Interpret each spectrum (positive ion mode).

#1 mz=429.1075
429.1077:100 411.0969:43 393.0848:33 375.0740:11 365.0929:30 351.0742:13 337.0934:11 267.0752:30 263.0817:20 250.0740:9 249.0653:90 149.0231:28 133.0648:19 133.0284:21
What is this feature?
Neutral losses: H2O to 411.0969, CH2O2 + H2O to 365.0929. Small ions: 149.0231 C8H5O3+. Often a marker: 149.0231 (phthalate); isomers are possible. No confident formula. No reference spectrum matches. Elutes at 251 s.

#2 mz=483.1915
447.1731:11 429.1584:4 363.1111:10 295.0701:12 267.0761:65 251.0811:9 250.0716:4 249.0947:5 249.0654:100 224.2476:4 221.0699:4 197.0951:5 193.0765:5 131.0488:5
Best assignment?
Best ion formula, uncertain: C29H27N2O5+. Another ion of the same compound would help confirm this. Elutes at 284 s.

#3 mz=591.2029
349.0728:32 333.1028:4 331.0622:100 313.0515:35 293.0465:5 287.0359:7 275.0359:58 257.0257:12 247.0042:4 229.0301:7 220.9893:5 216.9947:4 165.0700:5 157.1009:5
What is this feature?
Candidate ion formulas, none certain: C24H35N2O15+ (score 0.87, explains 94%). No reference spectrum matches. Elutes at 239 s.

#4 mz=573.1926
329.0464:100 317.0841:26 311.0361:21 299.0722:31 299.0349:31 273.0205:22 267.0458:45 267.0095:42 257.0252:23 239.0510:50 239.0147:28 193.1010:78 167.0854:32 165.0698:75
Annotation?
Candidate ion formulas, none certain: C24H33N2O14+ (score 0.35, explains 96%). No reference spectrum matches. Elutes at 246 s.

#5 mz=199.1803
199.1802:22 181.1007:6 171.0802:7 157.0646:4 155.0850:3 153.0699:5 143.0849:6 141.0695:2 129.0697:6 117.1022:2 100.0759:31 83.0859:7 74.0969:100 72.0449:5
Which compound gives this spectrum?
[M+H]+ of C11H22N2O; a weak lead is 3-cyclohexyl-1,1-diethylurea, CCN(CC)C(=O)NC1CCCCC1 or something close to it. Class: Organic carbonic acids and derivatives. Elutes at 234 s.
Possible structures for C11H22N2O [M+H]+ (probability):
- 3-cyclohexyl-1,1-diethylurea, CCN(CC)C(=O)NC1CCCCC1 0.27
- something else 0.73

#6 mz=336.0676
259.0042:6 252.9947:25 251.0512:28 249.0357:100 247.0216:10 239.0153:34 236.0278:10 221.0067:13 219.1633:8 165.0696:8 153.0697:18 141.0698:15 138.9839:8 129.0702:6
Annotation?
Small ions: 141.0698 C11H9+, 129.0702 C10H9+. No confident formula. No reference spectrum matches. Elutes at 236 s.

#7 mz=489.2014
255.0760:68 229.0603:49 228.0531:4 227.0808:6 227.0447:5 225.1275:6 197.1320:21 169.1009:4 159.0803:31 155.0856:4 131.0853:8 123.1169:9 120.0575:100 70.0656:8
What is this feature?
Small ions: 159.0803 C11H11O+, 131.0853 C10H11+, 123.1169 C9H15+, 70.0656 C4H8N+. No confident formula. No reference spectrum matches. Elutes at 233 s.

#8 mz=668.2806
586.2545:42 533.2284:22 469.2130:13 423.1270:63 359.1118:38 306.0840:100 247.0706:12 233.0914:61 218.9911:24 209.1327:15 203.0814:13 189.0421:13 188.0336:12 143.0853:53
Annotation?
Small ions: 143.0853 C11H11+. No confident formula. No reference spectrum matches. Elutes at 280 s.

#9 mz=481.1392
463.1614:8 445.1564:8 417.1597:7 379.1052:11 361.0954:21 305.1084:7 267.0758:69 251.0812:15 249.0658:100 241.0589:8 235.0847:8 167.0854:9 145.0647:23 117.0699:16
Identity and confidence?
Small ions: 145.0647 C10H9O+, 117.0699 C9H9+. No confident formula. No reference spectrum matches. Elutes at 289 s.

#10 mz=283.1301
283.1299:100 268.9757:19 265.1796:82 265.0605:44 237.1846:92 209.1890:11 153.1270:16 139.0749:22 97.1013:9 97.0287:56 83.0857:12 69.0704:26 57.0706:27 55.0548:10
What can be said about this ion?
Composition C16H20NaO3+; not identified further. Another ion of the same compound would help confirm this. Elutes at 275 s.

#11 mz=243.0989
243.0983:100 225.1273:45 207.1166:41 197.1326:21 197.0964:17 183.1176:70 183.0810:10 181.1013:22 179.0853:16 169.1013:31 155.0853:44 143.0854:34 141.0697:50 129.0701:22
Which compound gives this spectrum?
Composition C13H16NaO3+; not identified further. Another ion of the same compound would help confirm this. Elutes at 231 s.

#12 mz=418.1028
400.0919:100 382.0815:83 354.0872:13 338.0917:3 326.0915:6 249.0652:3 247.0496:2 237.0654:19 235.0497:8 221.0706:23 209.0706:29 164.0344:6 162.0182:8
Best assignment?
Neutral losses: H2O to 400.0919, 2 H2O to 382.0815, CH2O2 + H2O to 354.0872. Likely formula C22H15N3O6 ([M+H]+, ion C22H16N3O6+). Elutes at 239 s.

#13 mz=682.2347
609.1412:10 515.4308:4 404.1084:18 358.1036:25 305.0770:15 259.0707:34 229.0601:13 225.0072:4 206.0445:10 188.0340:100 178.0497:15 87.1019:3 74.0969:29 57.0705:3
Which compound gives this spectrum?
Small ions: 74.0969 C4H12N+. No confident formula. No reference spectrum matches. Elutes at 229 s.

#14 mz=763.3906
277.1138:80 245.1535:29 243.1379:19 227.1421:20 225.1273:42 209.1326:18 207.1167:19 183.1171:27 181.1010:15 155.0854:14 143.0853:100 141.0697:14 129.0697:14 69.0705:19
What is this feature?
Small ions: 155.0854 C12H11+, 143.0853 C11H11+, 141.0697 C11H9+, 129.0697 C10H9+. No confident formula. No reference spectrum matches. Elutes at 262 s.

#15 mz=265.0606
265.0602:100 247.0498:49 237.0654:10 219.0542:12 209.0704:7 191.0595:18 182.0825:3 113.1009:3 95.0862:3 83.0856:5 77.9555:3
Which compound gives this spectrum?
Neutral losses: H2O to 247.0498, CO to 237.0654, C2H2O3 to 191.0595. No confident formula. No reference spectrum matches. Elutes at 260 s.

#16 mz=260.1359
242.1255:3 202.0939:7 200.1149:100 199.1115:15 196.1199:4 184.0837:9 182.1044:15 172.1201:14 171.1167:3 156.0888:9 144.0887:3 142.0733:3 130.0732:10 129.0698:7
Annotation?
Neutral losses: C2H4O2 to 200.1149. Composition C16H19O3+; not identified further. The selected precursor is its M+1 isotope peak. Elutes at 248 s.

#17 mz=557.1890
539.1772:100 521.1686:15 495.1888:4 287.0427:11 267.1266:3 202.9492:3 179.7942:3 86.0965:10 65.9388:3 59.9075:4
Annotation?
Neutral losses: 2 H2O to 521.1686. Small ions: 86.0965 C5H12N+. No confident formula. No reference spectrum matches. Elutes at 274 s.

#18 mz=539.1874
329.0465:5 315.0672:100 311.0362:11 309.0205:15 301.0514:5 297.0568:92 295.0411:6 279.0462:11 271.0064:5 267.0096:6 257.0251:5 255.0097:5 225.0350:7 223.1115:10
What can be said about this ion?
Candidate ion formulas, none certain: C24H31N2O12+ (score 0.21, explains 97%). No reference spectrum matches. Elutes at 241 s.

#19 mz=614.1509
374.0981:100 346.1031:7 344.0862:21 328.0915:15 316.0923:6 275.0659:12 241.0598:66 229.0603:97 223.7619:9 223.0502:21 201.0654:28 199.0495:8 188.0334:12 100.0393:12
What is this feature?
Small ions: 100.0393 C4H6NO2+. No confident formula. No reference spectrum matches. Elutes at 228 s.

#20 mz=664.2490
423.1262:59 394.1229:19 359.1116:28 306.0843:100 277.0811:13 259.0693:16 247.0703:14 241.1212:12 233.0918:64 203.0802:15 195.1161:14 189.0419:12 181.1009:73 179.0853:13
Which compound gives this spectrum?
No confident formula. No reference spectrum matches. Elutes at 276 s.

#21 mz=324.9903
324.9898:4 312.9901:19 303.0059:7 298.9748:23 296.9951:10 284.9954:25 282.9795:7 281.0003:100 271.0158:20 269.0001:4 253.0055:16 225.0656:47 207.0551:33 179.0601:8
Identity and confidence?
Neutral losses: CO to 296.9951, CO2 to 281.0003. No confident formula. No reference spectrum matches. Elutes at 242 s.

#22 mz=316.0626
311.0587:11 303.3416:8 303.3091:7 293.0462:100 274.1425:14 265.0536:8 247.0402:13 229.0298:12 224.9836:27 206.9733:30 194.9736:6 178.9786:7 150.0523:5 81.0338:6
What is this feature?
Small ions: 81.0338 C5H5O+. No confident formula. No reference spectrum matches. Elutes at 233 s.

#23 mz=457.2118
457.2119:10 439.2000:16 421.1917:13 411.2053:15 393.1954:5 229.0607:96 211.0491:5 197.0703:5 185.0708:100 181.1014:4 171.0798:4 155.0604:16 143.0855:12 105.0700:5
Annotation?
Neutral losses: 2 H2O to 421.1917. Likely formula C28H28N2O4 ([M+H]+, ion C28H29N2O4+). Elutes at 309 s.

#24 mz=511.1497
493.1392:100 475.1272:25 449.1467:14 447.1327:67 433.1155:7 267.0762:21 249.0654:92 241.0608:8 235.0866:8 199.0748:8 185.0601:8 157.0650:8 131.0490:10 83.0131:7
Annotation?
Neutral losses: H2O to 493.1392. Small ions: 131.0490 C9H7O+, 83.0131 C4H3O2+. No confident formula. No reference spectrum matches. Elutes at 260 s.

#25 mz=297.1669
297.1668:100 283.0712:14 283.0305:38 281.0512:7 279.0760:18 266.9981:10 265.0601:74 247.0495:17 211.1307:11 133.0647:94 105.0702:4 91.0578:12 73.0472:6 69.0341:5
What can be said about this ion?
Best ion formula, uncertain: C14H26NaO5+. Another ion of the same compound would help confirm this. Elutes at 271 s.

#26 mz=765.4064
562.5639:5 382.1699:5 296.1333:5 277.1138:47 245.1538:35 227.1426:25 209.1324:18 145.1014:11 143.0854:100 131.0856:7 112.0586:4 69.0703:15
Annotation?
Small ions: 145.1014 C11H13+, 143.0854 C11H11+, 131.0856 C10H11+, 69.0703 C5H9+. No confident formula. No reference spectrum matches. Elutes at 267 s.

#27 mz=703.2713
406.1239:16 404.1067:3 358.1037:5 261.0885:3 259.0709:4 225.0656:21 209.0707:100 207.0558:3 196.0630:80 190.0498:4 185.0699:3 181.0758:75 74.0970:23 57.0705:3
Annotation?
Small ions: 74.0970 C4H12N+. No confident formula. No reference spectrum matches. Elutes at 255 s.

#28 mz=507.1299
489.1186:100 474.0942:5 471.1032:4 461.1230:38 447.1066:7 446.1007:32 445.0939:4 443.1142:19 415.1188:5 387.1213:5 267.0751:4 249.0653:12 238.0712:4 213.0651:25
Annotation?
Neutral losses: CH2O2 + H2O to 443.1142. Candidate ion formulas, none certain: C24H23F3N2O5P+ (score 0.08, explains 90%). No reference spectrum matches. Elutes at 258 s.

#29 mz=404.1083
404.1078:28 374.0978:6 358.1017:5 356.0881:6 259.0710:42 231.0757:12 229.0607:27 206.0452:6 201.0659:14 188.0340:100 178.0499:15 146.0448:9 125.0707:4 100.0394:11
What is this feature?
Small ions: 146.0448 C5H8NO4+, 100.0394 C4H6NO2+. No confident formula. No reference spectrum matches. Elutes at 255 s.

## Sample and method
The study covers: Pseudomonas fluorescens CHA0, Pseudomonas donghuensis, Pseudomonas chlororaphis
Acquired on: Q Exactive HF
Preparation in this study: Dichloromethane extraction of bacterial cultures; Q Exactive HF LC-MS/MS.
This injection: extract: dichloromethane
Dataset: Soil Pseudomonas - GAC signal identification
Tags: pseudomonas, two component system, biocontrol, antifungal
MassIVE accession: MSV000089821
